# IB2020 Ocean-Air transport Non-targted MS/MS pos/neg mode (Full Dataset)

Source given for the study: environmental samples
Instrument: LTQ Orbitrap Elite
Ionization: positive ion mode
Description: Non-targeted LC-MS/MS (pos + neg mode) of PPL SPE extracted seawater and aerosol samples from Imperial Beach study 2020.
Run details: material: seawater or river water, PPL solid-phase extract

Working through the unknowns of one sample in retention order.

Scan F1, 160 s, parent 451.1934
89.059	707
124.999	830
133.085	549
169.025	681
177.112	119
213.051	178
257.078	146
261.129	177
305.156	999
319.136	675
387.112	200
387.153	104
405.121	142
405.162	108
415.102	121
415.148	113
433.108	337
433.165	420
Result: Composition C16H36O12P+; not identified further. This scan alone may not settle the call.

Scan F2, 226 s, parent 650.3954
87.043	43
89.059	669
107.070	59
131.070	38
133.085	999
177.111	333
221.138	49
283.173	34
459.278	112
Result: Ion C28H60NO15+, likely [M+NH4]+ of C28H56O15; structure open. Confidence 0.88.
Chance of each structure: COC(=O)CCOCCOCCOCCOCCOCCOCCOCCOCCOCCOCCOCCOCCO as [M+NH4]+ (24%) | CC(=O)OCCOCCOCCOCCOCCOCCOCCOCCOCCOCCOCCOCCOCCO as [M+NH4]+ (9%) | NOCCOCCOCCOCCOCCOCCOCCOCCOCCOCCOCCOCCOCCOCCO as [M+H]+ (7%) | O=CCOCCOCCOCCOCCOCCOCCOCCOCCOCCOCCOCCOCCOCCO as [M+NH4]+ (in silico) (3%) | something else (57%)
Peak formulas, by exact mass: 87.043: C4H7O2+ | 89.059: C4H9O2+ | 107.070: C4H11O3+ | 177.111: C8H17O4+ | 221.138: C10H21O5+ | 459.278: C20H43O11+ loss of C8H17NO4

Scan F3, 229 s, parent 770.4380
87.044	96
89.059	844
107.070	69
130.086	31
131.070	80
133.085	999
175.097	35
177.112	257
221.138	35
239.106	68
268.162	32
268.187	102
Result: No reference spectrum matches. Formula: undetermined. By mass alone: 131.070 C6H11O3+, 107.070 C4H11O3+, 89.059 C4H9O2+, 87.044 C4H7O2+. Possible markers: 89.059 (polyethylene glycol unit).

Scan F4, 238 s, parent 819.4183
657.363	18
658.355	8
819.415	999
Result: [2M+Na]+ of C17H34O10; best candidate, uncertain: COC(=O)COCCOCCOCCOCCOCCOCCOCCO. Class: Carboxylic acids and derivatives. Another ion of the same compound would help confirm this. Confidence 0.63.
Peak formulas, by exact mass: 657.363: C28H58NaO15+ loss of C6H10O5 | 819.415: C34H68NaO20+ (precursor)

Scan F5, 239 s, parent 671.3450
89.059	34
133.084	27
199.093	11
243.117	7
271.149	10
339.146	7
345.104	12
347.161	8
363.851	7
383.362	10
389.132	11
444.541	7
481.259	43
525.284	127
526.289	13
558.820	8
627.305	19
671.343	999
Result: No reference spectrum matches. Formula: undetermined. Mass differences fit C6H10O4 to 525.284. By mass alone: 89.059 C4H9O2+. Possible markers: 89.059 (polyethylene glycol unit).

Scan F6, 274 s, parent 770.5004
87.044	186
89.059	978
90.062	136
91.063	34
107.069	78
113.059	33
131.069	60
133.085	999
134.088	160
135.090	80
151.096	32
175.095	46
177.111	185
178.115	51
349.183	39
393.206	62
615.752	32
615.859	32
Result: Best ion formula, uncertain: C34H74NO17+. What was isolated is the M+2 isotope of that ion. Confidence 0.54.

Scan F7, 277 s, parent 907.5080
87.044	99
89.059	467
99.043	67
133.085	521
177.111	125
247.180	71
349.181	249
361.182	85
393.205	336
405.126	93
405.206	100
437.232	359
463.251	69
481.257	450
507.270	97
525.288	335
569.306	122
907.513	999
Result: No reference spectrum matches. Formula: undetermined. By mass alone: 99.043 C5H7O2+, 89.059 C4H9O2+, 87.044 C4H7O2+. Possible markers: 89.059 (polyethylene glycol unit).

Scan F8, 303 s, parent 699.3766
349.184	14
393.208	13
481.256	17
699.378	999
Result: Ion C30H60NaO16+, likely [M+Na]+ of C30H60O16; structure open. Another ion of the same compound would help confirm this. Confidence 0.75.
Peak formulas, by exact mass: 349.184: C16H29O8+ | 393.208: C16H34NaO9+ | 699.378: C30H60NaO16+ (precursor)

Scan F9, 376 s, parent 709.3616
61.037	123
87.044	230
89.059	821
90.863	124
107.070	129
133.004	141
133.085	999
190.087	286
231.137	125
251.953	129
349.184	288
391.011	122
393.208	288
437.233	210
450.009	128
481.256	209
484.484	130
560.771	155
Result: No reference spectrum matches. Formula: undetermined. By mass alone: 107.070 C4H11O3+, 89.059 C4H9O2+, 87.044 C4H7O2+. Possible markers: 89.059 (polyethylene glycol unit).

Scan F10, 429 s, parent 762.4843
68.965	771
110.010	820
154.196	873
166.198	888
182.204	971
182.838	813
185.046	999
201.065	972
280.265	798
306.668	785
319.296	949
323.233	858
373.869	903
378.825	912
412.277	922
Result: Composition C35H72NO16+; not identified further. This scan alone may not settle the call.

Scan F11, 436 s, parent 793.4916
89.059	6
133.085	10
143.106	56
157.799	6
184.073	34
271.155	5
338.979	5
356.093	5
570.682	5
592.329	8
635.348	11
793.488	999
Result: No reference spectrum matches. Formula: undetermined. By mass alone: 143.106 C8H15O2+, 89.059 C4H9O2+.

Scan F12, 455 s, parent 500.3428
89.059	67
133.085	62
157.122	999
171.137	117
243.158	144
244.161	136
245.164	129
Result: Best ion formula, uncertain: C23H50NO10+. Another ion of the same compound would help confirm this. Confidence 0.57.
Peak formulas, by exact mass: 89.059: C4H9O2+ | 157.122: C9H17O2+ | 171.137: C10H19O2+ | 243.158: C13H23O4+

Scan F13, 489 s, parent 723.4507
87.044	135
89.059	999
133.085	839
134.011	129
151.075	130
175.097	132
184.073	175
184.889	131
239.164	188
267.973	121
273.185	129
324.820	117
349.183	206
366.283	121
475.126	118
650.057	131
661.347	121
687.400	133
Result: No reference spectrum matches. Formula: undetermined. By mass alone: 151.075 C9H11O2+, 89.059 C4H9O2+, 87.044 C4H7O2+. Possible markers: 89.059 (polyethylene glycol unit).

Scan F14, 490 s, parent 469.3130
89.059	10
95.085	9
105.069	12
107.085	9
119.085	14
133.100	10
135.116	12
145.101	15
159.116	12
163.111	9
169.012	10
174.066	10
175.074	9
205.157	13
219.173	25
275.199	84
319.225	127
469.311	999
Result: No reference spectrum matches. Formula: undetermined. By mass alone: 163.111 C11H15O+, 159.116 C12H15+, 135.116 C10H15+, 119.085 C9H11+, 107.085 C8H11+, 105.069 C8H9+, 95.085 C7H11+, 89.059 C4H9O2+.

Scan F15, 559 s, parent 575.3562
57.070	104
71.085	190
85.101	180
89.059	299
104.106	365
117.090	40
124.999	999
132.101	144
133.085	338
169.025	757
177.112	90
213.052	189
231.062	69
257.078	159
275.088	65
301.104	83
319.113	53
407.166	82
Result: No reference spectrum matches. Formula: undetermined. By mass alone: 132.101 C6H14NO2+, 104.106 C5H14NO+, 89.059 C4H9O2+, 85.101 C6H13+, 71.085 C5H11+, 57.070 C4H9+. Possible markers: 104.106 (choline), 89.059 (polyethylene glycol unit).
